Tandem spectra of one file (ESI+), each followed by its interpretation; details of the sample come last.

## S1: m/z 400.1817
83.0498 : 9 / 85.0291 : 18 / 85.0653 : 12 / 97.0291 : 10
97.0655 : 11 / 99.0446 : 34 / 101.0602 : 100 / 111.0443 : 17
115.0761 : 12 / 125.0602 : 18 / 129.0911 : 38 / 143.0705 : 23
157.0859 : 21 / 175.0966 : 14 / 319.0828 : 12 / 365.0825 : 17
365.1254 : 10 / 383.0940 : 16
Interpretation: Ion formula probably C15H30NO11+. Another ion of the same compound would help confirm this. tR 0.9 min.
Peak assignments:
- m/z 175.0966 C8H15O4+
- m/z 143.0705 C7H11O3+
- m/z 129.0911 C7H13O2+
- m/z 125.0602 C7H9O2+
- m/z 115.0761 C6H11O2+
- m/z 111.0443 C6H7O2+
- m/z 101.0602 C5H9O2+
- m/z 99.0446 C5H7O2+
- m/z 97.0655 C6H9O+
- m/z 97.0291 C5H5O2+
- m/z 85.0653 C5H9O+
- m/z 85.0291 C4H5O2+
- m/z 83.0498 C5H7O+

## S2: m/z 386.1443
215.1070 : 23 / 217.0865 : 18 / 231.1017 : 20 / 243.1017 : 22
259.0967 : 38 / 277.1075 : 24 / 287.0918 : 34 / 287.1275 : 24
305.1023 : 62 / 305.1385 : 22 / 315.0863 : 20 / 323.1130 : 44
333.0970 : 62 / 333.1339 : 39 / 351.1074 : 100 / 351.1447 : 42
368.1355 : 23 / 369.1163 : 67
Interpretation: Composition C17H24NO9+; not identified further. tR 3.0 min.
Peak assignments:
- m/z 368.1355 C17H22NO8+ loss of H2O
- m/z 333.0970 C17H17O7+ loss of 2 H2O + NH3
- m/z 323.1130 C16H19O7+ loss of CH5NO2
- m/z 315.0863 C17H15O6+ loss of H9NO3
- m/z 305.1023 C16H17O6+ loss of CH7NO3
- m/z 287.0918 C16H15O5+ loss of CH9NO4
- m/z 277.1075 C15H17O5+
- m/z 259.0967 C15H15O4+
- m/z 243.1017 C15H15O3+
- m/z 231.1017 C14H15O3+
- m/z 217.0865 C13H13O3+
- m/z 215.1070 C14H15O2+

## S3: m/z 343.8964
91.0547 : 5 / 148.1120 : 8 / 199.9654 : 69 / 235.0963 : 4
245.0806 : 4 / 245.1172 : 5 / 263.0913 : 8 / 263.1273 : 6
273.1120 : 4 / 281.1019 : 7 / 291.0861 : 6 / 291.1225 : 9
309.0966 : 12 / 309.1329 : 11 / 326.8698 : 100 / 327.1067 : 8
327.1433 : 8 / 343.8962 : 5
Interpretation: Neutral losses: NH3 to 326.8698. By mass alone: 91.0547 C7H7+. Formula: undetermined. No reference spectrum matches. tR 3.9 min.

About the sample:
Source given for the study: environmental samples
MS platform: Q Exactive
Preparation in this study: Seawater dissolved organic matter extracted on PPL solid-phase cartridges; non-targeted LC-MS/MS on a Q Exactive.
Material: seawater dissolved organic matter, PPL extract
Extract: PPL solid-phase extraction
Setting: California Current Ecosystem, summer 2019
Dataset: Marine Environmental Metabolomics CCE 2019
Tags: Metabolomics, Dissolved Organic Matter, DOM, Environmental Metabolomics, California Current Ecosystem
